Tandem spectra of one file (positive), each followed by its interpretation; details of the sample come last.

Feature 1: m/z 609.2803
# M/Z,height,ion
195.136,161,C12H19O2+
365.309,135,
368.191,107,C15H30NO9+
395.317,140,
397.201,999,C24H29O5+
398.270,204,C25H36NO3+
436.156,136,C21H26NO9+
448.215,919,
449.228,209,
577.324,230,
[M+H]+ of C33H40N2O9; best candidate, uncertain: Reserpine, COC(=O)C1C2CC3c4[nH]c5cc(OC)ccc5c4CCN3CC2CC(OC(=O)c2cc(OC)c(OC)c(OC)c2)C1OC. A better scan would help confirm this. Confidence 0.52. tR 33.7 min. Energy setting: 35.
Chance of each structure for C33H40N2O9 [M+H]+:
- Reserpine, COC(=O)C1C2CC3c4[nH]c5cc(OC)ccc5c4CCN3CC2CC(OC(=O)c2cc(OC)c(OC)c(OC)c2)C1OC (52%)
- Methoserpidine, COC(=O)C1C2CC3c4[nH]c5ccc(OC)cc5c4CCN3CC2CC(OC(=O)c2cc(OC)c(OC)c(OC)c2)C1OC (13%)
- not listed (35%)

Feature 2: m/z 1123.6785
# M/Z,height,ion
994.653,74,
1037.586,42,C56H82N6NaO11+ (C4H10N2 lost)
1065.610,999,
1095.707,35,
1105.620,229,
[M+Na]+ of C60H92N8O11; a weak lead is Aureobasidin A, CCC(C)C1NC(=O)C2CCCN2C(=O)C(Cc2ccccc2)N(C)C(=O)C(Cc2ccccc2)NC(=O)C(C(C)C)N(C)C(=O)C(C(C)CC)OC(=O)C(C(C)(C)O)N(C)C(=O)C(CC(C)C)NC(=O)C(C(C)C)N(C)C1=O or something close to it. A better scan would help confirm this. Confidence 0.60. tR 33.7 min. Energy setting: 35.
Chance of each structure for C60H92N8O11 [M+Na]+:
- Aureobasidin A, CCC(C)C1NC(=O)C2CCCN2C(=O)C(Cc2ccccc2)N(C)C(=O)C(Cc2ccccc2)NC(=O)C(C(C)C)N(C)C(=O)C(C(C)CC)OC(=O)C(C(C)(C)O)N(C)C(=O)C(CC(C)C)NC(=O)C(C(C)C)N(C)C1=O (60%)
- not listed (40%)

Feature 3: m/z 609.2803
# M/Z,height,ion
195.125,165,
365.225,125,
368.149,113,C21H22NO5+
395.243,170,
397.227,999,C27H29N2O+
398.307,223,
436.207,104,
448.230,939,
449.302,200,C30H41O3+
577.322,203,
[M+H]+ of C33H40N2O9; best candidate, uncertain: Reserpine, COC(=O)C1C2CC3c4[nH]c5cc(OC)ccc5c4CCN3CC2CC(OC(=O)c2cc(OC)c(OC)c(OC)c2)C1OC. A better scan would help confirm this. Confidence 0.51. tR 33.7 min. Energy setting: 35.
Chance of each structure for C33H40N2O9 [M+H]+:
- Reserpine, COC(=O)C1C2CC3c4[nH]c5cc(OC)ccc5c4CCN3CC2CC(OC(=O)c2cc(OC)c(OC)c(OC)c2)C1OC (51%)
- Methoserpidine, COC(=O)C1C2CC3c4[nH]c5ccc(OC)cc5c4CCN3CC2CC(OC(=O)c2cc(OC)c(OC)c(OC)c2)C1OC (16%)
- not listed (33%)

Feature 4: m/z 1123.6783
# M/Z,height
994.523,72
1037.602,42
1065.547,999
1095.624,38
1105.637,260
Best ion formula, uncertain: C60H92N8NaO11+. A better scan would help confirm this. Much of the strong signal is not assigned to this ion. tR 33.8 min. Energy setting: 35.

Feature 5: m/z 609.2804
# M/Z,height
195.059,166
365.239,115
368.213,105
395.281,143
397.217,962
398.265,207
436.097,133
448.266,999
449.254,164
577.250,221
[M+H]+ of C33H40N2O9; best candidate, uncertain: Reserpine, COC(=O)C1C2CC3c4[nH]c5cc(OC)ccc5c4CCN3CC2CC(OC(=O)c2cc(OC)c(OC)c(OC)c2)C1OC. tR 33.8 min. Energy setting: 35.

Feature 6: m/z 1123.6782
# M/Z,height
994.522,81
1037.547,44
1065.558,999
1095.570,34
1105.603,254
Best ion formula, uncertain: C60H92N8NaO11+. A better scan would help confirm this. Much of the strong signal is not assigned to this ion. tR 33.8 min. Energy setting: 35.

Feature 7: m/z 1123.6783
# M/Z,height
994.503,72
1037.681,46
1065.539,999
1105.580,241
Best ion formula, uncertain: C60H92N8NaO11+. A better scan would help confirm this. Much of the strong signal is not assigned to this ion. tR 33.8 min. Energy setting: 35.

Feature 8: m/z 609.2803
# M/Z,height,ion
195.071,189,
365.216,130,C17H33O8+
395.209,168,
396.714,166,
397.337,898,
398.237,218,
436.209,114,
448.195,999,
449.245,242,
577.334,220,
[M+H]+ of C33H40N2O9; best candidate, uncertain: Reserpine, COC(=O)C1C2CC3c4[nH]c5cc(OC)ccc5c4CCN3CC2CC(OC(=O)c2cc(OC)c(OC)c(OC)c2)C1OC. A better scan would help confirm this. Confidence 0.50. tR 33.8 min. Energy setting: 35.
Chance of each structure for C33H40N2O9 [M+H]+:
- Reserpine, COC(=O)C1C2CC3c4[nH]c5cc(OC)ccc5c4CCN3CC2CC(OC(=O)c2cc(OC)c(OC)c(OC)c2)C1OC (50%)
- Methoserpidine, COC(=O)C1C2CC3c4[nH]c5ccc(OC)cc5c4CCN3CC2CC(OC(=O)c2cc(OC)c(OC)c(OC)c2)C1OC (11%)
- not listed (39%)

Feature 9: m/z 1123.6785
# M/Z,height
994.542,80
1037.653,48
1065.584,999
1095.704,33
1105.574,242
Best ion formula, uncertain: C60H92N8NaO11+. A better scan would help confirm this. Much of the strong signal is not assigned to this ion. tR 33.8 min. Energy setting: 35.

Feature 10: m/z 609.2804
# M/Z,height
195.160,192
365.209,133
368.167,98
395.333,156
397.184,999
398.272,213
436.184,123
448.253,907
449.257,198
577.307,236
[M+H]+ of C33H40N2O9; best candidate, uncertain: Reserpine, COC(=O)C1C2CC3c4[nH]c5cc(OC)ccc5c4CCN3CC2CC(OC(=O)c2cc(OC)c(OC)c(OC)c2)C1OC. A better scan would help confirm this. Confidence 0.51. tR 33.9 min. Energy setting: 35.
Chance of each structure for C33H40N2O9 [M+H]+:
- Reserpine, COC(=O)C1C2CC3c4[nH]c5cc(OC)ccc5c4CCN3CC2CC(OC(=O)c2cc(OC)c(OC)c(OC)c2)C1OC (51%)
- Methoserpidine, COC(=O)C1C2CC3c4[nH]c5ccc(OC)cc5c4CCN3CC2CC(OC(=O)c2cc(OC)c(OC)c(OC)c2)C1OC (13%)
- not listed (36%)

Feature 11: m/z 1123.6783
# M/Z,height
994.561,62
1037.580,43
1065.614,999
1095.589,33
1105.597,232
[M+Na]+ of C60H92N8O11; a weak lead is Aureobasidin A, CCC(C)C1NC(=O)C2CCCN2C(=O)C(Cc2ccccc2)N(C)C(=O)C(Cc2ccccc2)NC(=O)C(C(C)C)N(C)C(=O)C(C(C)CC)OC(=O)C(C(C)(C)O)N(C)C(=O)C(CC(C)C)NC(=O)C(C(C)C)N(C)C1=O or something close to it. A better scan would help confirm this. Confidence 0.60. tR 33.9 min. Energy setting: 35.
Chance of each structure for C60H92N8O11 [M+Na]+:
- Aureobasidin A, CCC(C)C1NC(=O)C2CCCN2C(=O)C(Cc2ccccc2)N(C)C(=O)C(Cc2ccccc2)NC(=O)C(C(C)C)N(C)C(=O)C(C(C)CC)OC(=O)C(C(C)(C)O)N(C)C(=O)C(CC(C)C)NC(=O)C(C(C)C)N(C)C1=O (60%)
- not listed (40%)

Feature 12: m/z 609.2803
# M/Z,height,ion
195.129,153,
365.254,112,
368.258,117,C24H34NO2+
395.259,177,C26H35O3+
397.216,999,
398.274,220,
436.145,120,
448.243,932,
449.250,200,
577.292,230,
[M+H]+ of C33H40N2O9; best candidate, uncertain: Reserpine, COC(=O)C1C2CC3c4[nH]c5cc(OC)ccc5c4CCN3CC2CC(OC(=O)c2cc(OC)c(OC)c(OC)c2)C1OC. Confidence 0.56. tR 33.9 min. Energy setting: 35.
Chance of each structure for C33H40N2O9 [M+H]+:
- Reserpine, COC(=O)C1C2CC3c4[nH]c5cc(OC)ccc5c4CCN3CC2CC(OC(=O)c2cc(OC)c(OC)c(OC)c2)C1OC (56%)
- Methoserpidine, COC(=O)C1C2CC3c4[nH]c5ccc(OC)cc5c4CCN3CC2CC(OC(=O)c2cc(OC)c(OC)c(OC)c2)C1OC (6%)
- not listed (38%)

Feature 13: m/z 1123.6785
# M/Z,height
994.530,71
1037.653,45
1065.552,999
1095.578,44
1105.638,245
Best ion formula, uncertain: C60H92N8NaO11+. A better scan would help confirm this. Much of the strong signal is not assigned to this ion. tR 33.9 min. Energy setting: 35.

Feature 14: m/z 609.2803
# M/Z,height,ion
195.104,174,
365.261,139,
368.197,100,
395.280,170,
397.181,999,C27H25O3+
398.290,219,
436.227,105,C30H30NO2+
448.218,922,
449.232,198,
577.273,196,
[M+H]+ of C33H40N2O9; best candidate, uncertain: Reserpine, COC(=O)C1C2CC3c4[nH]c5cc(OC)ccc5c4CCN3CC2CC(OC(=O)c2cc(OC)c(OC)c(OC)c2)C1OC. A better scan would help confirm this. Confidence 0.51. tR 33.9 min. Energy setting: 35.
Chance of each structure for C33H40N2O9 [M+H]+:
- Reserpine, COC(=O)C1C2CC3c4[nH]c5cc(OC)ccc5c4CCN3CC2CC(OC(=O)c2cc(OC)c(OC)c(OC)c2)C1OC (51%)
- Methoserpidine, COC(=O)C1C2CC3c4[nH]c5ccc(OC)cc5c4CCN3CC2CC(OC(=O)c2cc(OC)c(OC)c(OC)c2)C1OC (18%)
- COC(=O)C1=C(OC)C(OC(=O)c2cc(OC)c(OC)c(OC)c2)CC2CN3CCC4c5ccc(OC)cc5NC4C3CC12 (3%)
- not listed (28%)

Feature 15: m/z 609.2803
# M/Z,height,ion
195.145,165,
365.217,120,C17H33O8+
368.168,114,
395.240,135,
397.184,999,
398.241,236,
436.216,114,
448.223,973,
449.249,211,
577.298,197,
[M+H]+ of C33H40N2O9; best candidate, uncertain: Reserpine, COC(=O)C1C2CC3c4[nH]c5cc(OC)ccc5c4CCN3CC2CC(OC(=O)c2cc(OC)c(OC)c(OC)c2)C1OC. A better scan would help confirm this. Confidence 0.51. tR 33.9 min. Energy setting: 35.
Chance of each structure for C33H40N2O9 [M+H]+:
- Reserpine, COC(=O)C1C2CC3c4[nH]c5cc(OC)ccc5c4CCN3CC2CC(OC(=O)c2cc(OC)c(OC)c(OC)c2)C1OC (51%)
- Methoserpidine, COC(=O)C1C2CC3c4[nH]c5ccc(OC)cc5c4CCN3CC2CC(OC(=O)c2cc(OC)c(OC)c(OC)c2)C1OC (18%)
- COC(=O)C1=C(OC)C(OC(=O)c2cc(OC)c(OC)c(OC)c2)CC2CN3CCC4c5ccc(OC)cc5NC4C3CC12 (3%)
- not listed (28%)

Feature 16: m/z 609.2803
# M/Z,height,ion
195.079,175,C14H11O+
365.244,90,C20H33N2O4+
368.205,102,C19H30NO6+
395.278,137,
397.204,999,
398.241,211,
436.078,143,
448.263,872,C32H34NO+
449.232,182,
577.278,216,
[M+H]+ of C33H40N2O9; best candidate, uncertain: Reserpine, COC(=O)C1C2CC3c4[nH]c5cc(OC)ccc5c4CCN3CC2CC(OC(=O)c2cc(OC)c(OC)c(OC)c2)C1OC. A better scan would help confirm this. Confidence 0.51. tR 34.0 min. Energy setting: 35.
Chance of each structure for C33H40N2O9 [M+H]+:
- Reserpine, COC(=O)C1C2CC3c4[nH]c5cc(OC)ccc5c4CCN3CC2CC(OC(=O)c2cc(OC)c(OC)c(OC)c2)C1OC (51%)
- Methoserpidine, COC(=O)C1C2CC3c4[nH]c5ccc(OC)cc5c4CCN3CC2CC(OC(=O)c2cc(OC)c(OC)c(OC)c2)C1OC (11%)
- not listed (38%)

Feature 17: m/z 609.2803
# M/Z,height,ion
195.095,163,
236.121,80,
365.297,120,C25H37N2+
395.295,140,
397.172,999,
398.261,236,
436.131,127,
448.212,944,C27H30NO5+
449.268,206,
577.228,219,
[M+H]+ of C33H40N2O9; best candidate, uncertain: Reserpine, COC(=O)C1C2CC3c4[nH]c5cc(OC)ccc5c4CCN3CC2CC(OC(=O)c2cc(OC)c(OC)c(OC)c2)C1OC. A better scan would help confirm this. Confidence 0.50. tR 34.0 min. Energy setting: 35.
Chance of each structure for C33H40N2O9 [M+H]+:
- Reserpine, COC(=O)C1C2CC3c4[nH]c5cc(OC)ccc5c4CCN3CC2CC(OC(=O)c2cc(OC)c(OC)c(OC)c2)C1OC (50%)
- Methoserpidine, COC(=O)C1C2CC3c4[nH]c5ccc(OC)cc5c4CCN3CC2CC(OC(=O)c2cc(OC)c(OC)c(OC)c2)C1OC (15%)
- COC(=O)C1=C(OC)C(OC(=O)c2cc(OC)c(OC)c(OC)c2)CC2CN3CCC4c5ccc(OC)cc5NC4C3CC12 (4%)
- not listed (31%)

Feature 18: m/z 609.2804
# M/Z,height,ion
195.056,163,C12H7N2O+
365.265,130,
368.227,127,
395.255,145,
397.243,999,
398.250,194,
436.160,131,C21H26NO9+
448.235,977,C24H34NO7+
449.228,222,
577.331,231,
Best ion formula, uncertain: C33H41N2O9+. A better scan would help confirm this. Confidence 0.79. tR 34.1 min. Energy setting: 35.

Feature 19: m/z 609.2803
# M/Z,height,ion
195.105,181,
365.228,142,
368.206,119,C19H30NO6+
395.241,147,
397.246,999,
398.261,212,
436.186,135,
448.202,944,
449.272,208,
577.345,232,
[M+H]+ of C33H40N2O9; best candidate, uncertain: Reserpine, COC(=O)C1C2CC3c4[nH]c5cc(OC)ccc5c4CCN3CC2CC(OC(=O)c2cc(OC)c(OC)c(OC)c2)C1OC. A better scan would help confirm this. Confidence 0.51. tR 34.1 min. Energy setting: 35.
Chance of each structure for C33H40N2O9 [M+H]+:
- Reserpine, COC(=O)C1C2CC3c4[nH]c5cc(OC)ccc5c4CCN3CC2CC(OC(=O)c2cc(OC)c(OC)c(OC)c2)C1OC (51%)
- Methoserpidine, COC(=O)C1C2CC3c4[nH]c5ccc(OC)cc5c4CCN3CC2CC(OC(=O)c2cc(OC)c(OC)c(OC)c2)C1OC (15%)
- COC(=O)C1=C(OC)C(OC(=O)c2cc(OC)c(OC)c(OC)c2)CC2CN3CCC4c5ccc(OC)cc5NC4C3CC12 (4%)
- not listed (30%)

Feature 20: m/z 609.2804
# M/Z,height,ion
195.107,147,
365.291,126,
368.222,101,C23H30NO3+
395.202,156,
397.224,999,
398.270,211,C25H36NO3+
436.167,130,
448.186,960,
449.305,190,C30H41O3+
577.260,217,C32H37N2O8+ (CH4O lost)
[M+H]+ of C33H40N2O9; best candidate, uncertain: Reserpine, COC(=O)C1C2CC3c4[nH]c5cc(OC)ccc5c4CCN3CC2CC(OC(=O)c2cc(OC)c(OC)c(OC)c2)C1OC. A better scan would help confirm this. Confidence 0.51. tR 34.1 min. Energy setting: 35.
Chance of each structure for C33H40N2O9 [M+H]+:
- Reserpine, COC(=O)C1C2CC3c4[nH]c5cc(OC)ccc5c4CCN3CC2CC(OC(=O)c2cc(OC)c(OC)c(OC)c2)C1OC (51%)
- Methoserpidine, COC(=O)C1C2CC3c4[nH]c5ccc(OC)cc5c4CCN3CC2CC(OC(=O)c2cc(OC)c(OC)c(OC)c2)C1OC (19%)
- not listed (30%)

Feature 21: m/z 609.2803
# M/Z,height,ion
195.090,170,C13H11N2+
236.162,92,
365.218,119,C17H33O8+
395.271,152,
397.186,999,C20H29O8+
398.314,211,
436.182,125,
448.217,901,
449.276,203,
577.301,238,
[M+H]+ of C33H40N2O9; best candidate, uncertain: Reserpine, COC(=O)C1C2CC3c4[nH]c5cc(OC)ccc5c4CCN3CC2CC(OC(=O)c2cc(OC)c(OC)c(OC)c2)C1OC. A better scan would help confirm this. Confidence 0.65. tR 34.1 min. Energy setting: 35.
Chance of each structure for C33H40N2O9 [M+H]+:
- Reserpine, COC(=O)C1C2CC3c4[nH]c5cc(OC)ccc5c4CCN3CC2CC(OC(=O)c2cc(OC)c(OC)c(OC)c2)C1OC (65%)
- Methoserpidine, COC(=O)C1C2CC3c4[nH]c5ccc(OC)cc5c4CCN3CC2CC(OC(=O)c2cc(OC)c(OC)c(OC)c2)C1OC (15%)
- COC(=O)C1C(OC)C(OC(=O)c2cc(OC)c(OC)c(OC)c2)CC2CCN3CCc4c([nH]c5cc(OC)ccc45)C3C21 (4%)
- COc1ccc2[nH]c3c(c2c1)CCN1CC2CC(OC(=O)c4cc(OC)c(OC)c(OC)c4)C(OC)C(OC(C)=O)C2CC31 (3%)
- not listed (13%)

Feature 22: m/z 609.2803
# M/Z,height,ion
195.088,165,
365.224,126,
368.224,96,
395.271,139,
397.184,999,C20H29O8+
398.281,206,
436.157,117,C21H26NO9+
448.238,927,
449.214,202,
577.289,202,
[M+H]+ of C33H40N2O9; best candidate, uncertain: Reserpine, COC(=O)C1C2CC3c4[nH]c5cc(OC)ccc5c4CCN3CC2CC(OC(=O)c2cc(OC)c(OC)c(OC)c2)C1OC. A better scan would help confirm this. Confidence 0.57. tR 34.2 min. Energy setting: 35.
Chance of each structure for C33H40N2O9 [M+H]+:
- Reserpine, COC(=O)C1C2CC3c4[nH]c5cc(OC)ccc5c4CCN3CC2CC(OC(=O)c2cc(OC)c(OC)c(OC)c2)C1OC (57%)
- Methoserpidine, COC(=O)C1C2CC3c4[nH]c5ccc(OC)cc5c4CCN3CC2CC(OC(=O)c2cc(OC)c(OC)c(OC)c2)C1OC (11%)
- not listed (32%)

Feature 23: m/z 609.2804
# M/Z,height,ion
195.144,179,
365.122,104,C18H21O8+
368.180,120,
395.219,129,
397.257,999,
398.302,187,
436.122,122,
448.218,850,
449.160,187,C26H25O7+
577.228,222,
Best ion formula, uncertain: C33H41N2O9+. A better scan would help confirm this. Confidence 0.87. tR 34.2 min. Energy setting: 35.

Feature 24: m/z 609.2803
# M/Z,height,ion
195.066,169,C10H11O4+
365.243,146,C20H33N2O4+
368.216,118,
395.219,103,
397.247,999,C24H33N2O3+
398.241,224,
436.124,131,
448.280,883,
449.248,189,
577.319,218,
[M+H]+ of C33H40N2O9; best candidate, uncertain: Reserpine, COC(=O)C1C2CC3c4[nH]c5cc(OC)ccc5c4CCN3CC2CC(OC(=O)c2cc(OC)c(OC)c(OC)c2)C1OC. A better scan would help confirm this. Confidence 0.50. tR 34.2 min. Energy setting: 35.
Chance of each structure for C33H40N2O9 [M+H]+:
- Reserpine, COC(=O)C1C2CC3c4[nH]c5cc(OC)ccc5c4CCN3CC2CC(OC(=O)c2cc(OC)c(OC)c(OC)c2)C1OC (50%)
- Methoserpidine, COC(=O)C1C2CC3c4[nH]c5ccc(OC)cc5c4CCN3CC2CC(OC(=O)c2cc(OC)c(OC)c(OC)c2)C1OC (20%)
- not listed (30%)

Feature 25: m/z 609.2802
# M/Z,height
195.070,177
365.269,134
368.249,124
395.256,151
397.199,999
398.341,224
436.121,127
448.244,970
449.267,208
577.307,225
[M+H]+ of C33H40N2O9; best candidate, uncertain: Reserpine, COC(=O)C1C2CC3c4[nH]c5cc(OC)ccc5c4CCN3CC2CC(OC(=O)c2cc(OC)c(OC)c(OC)c2)C1OC. A better scan would help confirm this. Confidence 0.57. tR 34.2 min. Energy setting: 35.
Chance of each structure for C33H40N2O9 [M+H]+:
- Reserpine, COC(=O)C1C2CC3c4[nH]c5cc(OC)ccc5c4CCN3CC2CC(OC(=O)c2cc(OC)c(OC)c(OC)c2)C1OC (57%)
- Methoserpidine, COC(=O)C1C2CC3c4[nH]c5ccc(OC)cc5c4CCN3CC2CC(OC(=O)c2cc(OC)c(OC)c(OC)c2)C1OC (10%)
- not listed (33%)

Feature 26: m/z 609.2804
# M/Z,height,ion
195.072,201,
365.154,152,C14H25N2O9+
368.172,113,C18H26NO7+
395.254,133,C21H35N2O5+
397.234,999,
398.294,214,
436.275,107,
448.274,922,
449.254,184,
577.266,224,
[M+H]+ of C33H40N2O9; best candidate, uncertain: Reserpine, COC(=O)C1C2CC3c4[nH]c5cc(OC)ccc5c4CCN3CC2CC(OC(=O)c2cc(OC)c(OC)c(OC)c2)C1OC. A better scan would help confirm this. Confidence 0.51. tR 34.3 min. Energy setting: 35.
Chance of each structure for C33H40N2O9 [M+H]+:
- Reserpine, COC(=O)C1C2CC3c4[nH]c5cc(OC)ccc5c4CCN3CC2CC(OC(=O)c2cc(OC)c(OC)c(OC)c2)C1OC (51%)
- Methoserpidine, COC(=O)C1C2CC3c4[nH]c5ccc(OC)cc5c4CCN3CC2CC(OC(=O)c2cc(OC)c(OC)c(OC)c2)C1OC (13%)
- not listed (36%)

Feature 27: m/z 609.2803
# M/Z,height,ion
195.089,198,
365.210,109,
368.096,136,C16H18NO9+
395.235,126,
397.283,999,C25H37N2O2+
398.314,226,
436.192,143,
448.232,953,C24H34NO7+
449.247,224,
577.266,257,
[M+H]+ of C33H40N2O9; best candidate, uncertain: Reserpine, COC(=O)C1C2CC3c4[nH]c5cc(OC)ccc5c4CCN3CC2CC(OC(=O)c2cc(OC)c(OC)c(OC)c2)C1OC. A better scan would help confirm this. Confidence 0.56. tR 34.3 min. Energy setting: 35.
Chance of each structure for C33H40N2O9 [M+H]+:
- Reserpine, COC(=O)C1C2CC3c4[nH]c5cc(OC)ccc5c4CCN3CC2CC(OC(=O)c2cc(OC)c(OC)c(OC)c2)C1OC (56%)
- Methoserpidine, COC(=O)C1C2CC3c4[nH]c5ccc(OC)cc5c4CCN3CC2CC(OC(=O)c2cc(OC)c(OC)c(OC)c2)C1OC (3%)
- not listed (41%)

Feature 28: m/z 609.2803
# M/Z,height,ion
195.101,184,C11H15O3+
365.253,118,
368.195,112,
395.273,145,
397.188,983,
398.252,238,
436.133,139,
448.248,999,C28H34NO4+
449.376,200,
577.285,271,
[M+H]+ of C33H40N2O9; best candidate, uncertain: Reserpine, COC(=O)C1C2CC3c4[nH]c5cc(OC)ccc5c4CCN3CC2CC(OC(=O)c2cc(OC)c(OC)c(OC)c2)C1OC. A better scan would help confirm this. Confidence 0.54. tR 34.3 min. Energy setting: 35.
Chance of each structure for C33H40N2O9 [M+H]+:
- Reserpine, COC(=O)C1C2CC3c4[nH]c5cc(OC)ccc5c4CCN3CC2CC(OC(=O)c2cc(OC)c(OC)c(OC)c2)C1OC (54%)
- Methoserpidine, COC(=O)C1C2CC3c4[nH]c5ccc(OC)cc5c4CCN3CC2CC(OC(=O)c2cc(OC)c(OC)c(OC)c2)C1OC (4%)
- not listed (42%)

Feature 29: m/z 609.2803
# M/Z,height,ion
195.096,164,
365.181,139,C16H29O9+
368.204,119,
395.259,142,C26H35O3+
397.227,999,C27H29N2O+
398.304,201,
436.087,152,
448.230,898,
449.196,207,
577.199,242,
[M+H]+ of C33H40N2O9; best candidate, uncertain: Reserpine, COC(=O)C1C2CC3c4[nH]c5cc(OC)ccc5c4CCN3CC2CC(OC(=O)c2cc(OC)c(OC)c(OC)c2)C1OC. A better scan would help confirm this. Confidence 0.51. tR 34.4 min. Energy setting: 35.
Chance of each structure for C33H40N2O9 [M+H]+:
- Reserpine, COC(=O)C1C2CC3c4[nH]c5cc(OC)ccc5c4CCN3CC2CC(OC(=O)c2cc(OC)c(OC)c(OC)c2)C1OC (51%)
- Methoserpidine, COC(=O)C1C2CC3c4[nH]c5ccc(OC)cc5c4CCN3CC2CC(OC(=O)c2cc(OC)c(OC)c(OC)c2)C1OC (16%)
- not listed (33%)

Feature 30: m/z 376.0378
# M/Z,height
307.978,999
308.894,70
Best ion formula, uncertain: C15H17Cl3N3O2+. A better scan would help confirm this. tR 34.4 min. Energy setting: 35.

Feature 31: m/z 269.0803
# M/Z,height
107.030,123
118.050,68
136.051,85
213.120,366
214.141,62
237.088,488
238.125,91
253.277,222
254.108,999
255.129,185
Best ion formula, uncertain: C16H13O4+. A better scan would help confirm this. Much of the strong signal is not assigned to this ion. tR 34.4 min. Energy setting: 35.

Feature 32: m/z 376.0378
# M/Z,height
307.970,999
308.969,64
Likely inorganic or metal-containing ion. Confidence 0.65. tR 34.4 min. Energy setting: 35.

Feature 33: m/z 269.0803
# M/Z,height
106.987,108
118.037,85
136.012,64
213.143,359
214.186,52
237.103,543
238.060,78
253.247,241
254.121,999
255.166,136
Best ion formula, uncertain: C16H13O4+. A better scan would help confirm this. Much of the strong signal is not assigned to this ion. tR 34.4 min. Energy setting: 35.

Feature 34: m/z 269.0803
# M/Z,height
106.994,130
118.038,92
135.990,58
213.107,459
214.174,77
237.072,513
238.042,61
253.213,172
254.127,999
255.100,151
Best ion formula, uncertain: C16H13O4+. A better scan would help confirm this. Much of the strong signal is not assigned to this ion. tR 34.4 min. Energy setting: 35.

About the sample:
Study organism: Cucurbita maxima
MS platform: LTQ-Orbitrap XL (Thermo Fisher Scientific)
This injection: treatment: raw; tissue: fruit; organism: Cucurbita maxima; isolate: KDRI2022_SE67_CM0001
Study: LC-MS analysis of boiled squash
